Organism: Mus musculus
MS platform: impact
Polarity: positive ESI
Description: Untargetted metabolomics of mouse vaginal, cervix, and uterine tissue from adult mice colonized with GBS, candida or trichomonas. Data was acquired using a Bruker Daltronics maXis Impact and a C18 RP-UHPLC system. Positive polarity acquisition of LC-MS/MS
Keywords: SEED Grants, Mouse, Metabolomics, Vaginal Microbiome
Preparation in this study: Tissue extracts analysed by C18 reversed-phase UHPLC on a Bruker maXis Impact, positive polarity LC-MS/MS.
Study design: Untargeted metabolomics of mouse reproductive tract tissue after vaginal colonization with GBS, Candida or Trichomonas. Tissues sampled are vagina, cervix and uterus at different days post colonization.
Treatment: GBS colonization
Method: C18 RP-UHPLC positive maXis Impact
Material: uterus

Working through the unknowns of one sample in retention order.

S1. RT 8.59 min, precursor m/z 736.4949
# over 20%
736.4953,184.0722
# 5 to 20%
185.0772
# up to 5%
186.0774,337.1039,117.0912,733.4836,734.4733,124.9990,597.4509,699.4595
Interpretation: Best ion formula, uncertain: C41H71NO8P+. Likely class: Glycerophospholipids. A better scan would help confirm this. (p = 0.84).
Peak formulas, by exact mass: 117.0912 C6H13O2+; 124.9990 C2H6O4P+; 337.1039 C13H22O8P+; 736.4953 precursor

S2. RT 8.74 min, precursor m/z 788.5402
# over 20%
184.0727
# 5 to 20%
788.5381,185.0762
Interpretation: Probably PS 36:2, C42H78NO10P, as [M+H]+. (p = 0.84)

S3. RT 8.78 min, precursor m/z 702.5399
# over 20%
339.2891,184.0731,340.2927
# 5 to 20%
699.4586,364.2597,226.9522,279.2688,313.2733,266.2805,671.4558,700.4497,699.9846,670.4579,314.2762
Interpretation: The ion is C39H77NO7P+. A better scan would help confirm this. (p = 0.94).
Peak formulas, by exact mass: 279.2688 C19H35O+; 313.2733 C19H37O3+; 339.2891 C21H39O3+; 364.2597 C18H39NO4P+

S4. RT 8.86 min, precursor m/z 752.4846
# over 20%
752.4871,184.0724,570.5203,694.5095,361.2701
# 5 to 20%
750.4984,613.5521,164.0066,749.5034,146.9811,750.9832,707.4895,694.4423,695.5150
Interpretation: No annotation.

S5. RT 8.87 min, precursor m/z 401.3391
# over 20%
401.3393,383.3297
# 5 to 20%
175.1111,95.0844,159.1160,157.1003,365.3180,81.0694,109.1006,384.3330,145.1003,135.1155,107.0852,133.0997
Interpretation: Losses from the precursor: 2 H2O to 365.3180. By mass alone: 109.1006 C8H13+, 107.0852 C8H11+, 81.0694 C6H9+.

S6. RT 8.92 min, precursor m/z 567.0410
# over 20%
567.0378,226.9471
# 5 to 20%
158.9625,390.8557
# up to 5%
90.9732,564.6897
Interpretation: Reads as inorganic or metal-containing ion. (p = 0.80)

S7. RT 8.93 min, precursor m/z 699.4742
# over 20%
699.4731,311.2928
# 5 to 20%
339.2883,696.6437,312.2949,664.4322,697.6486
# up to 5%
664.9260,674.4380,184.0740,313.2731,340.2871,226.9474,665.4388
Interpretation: Best ion formula, uncertain: C37H68N2O8P+. A better scan would help confirm this.

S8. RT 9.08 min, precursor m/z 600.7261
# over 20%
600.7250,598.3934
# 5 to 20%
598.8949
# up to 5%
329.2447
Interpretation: Reads as inorganic or metal-containing ion. A better scan would help confirm this. (p = 0.78)
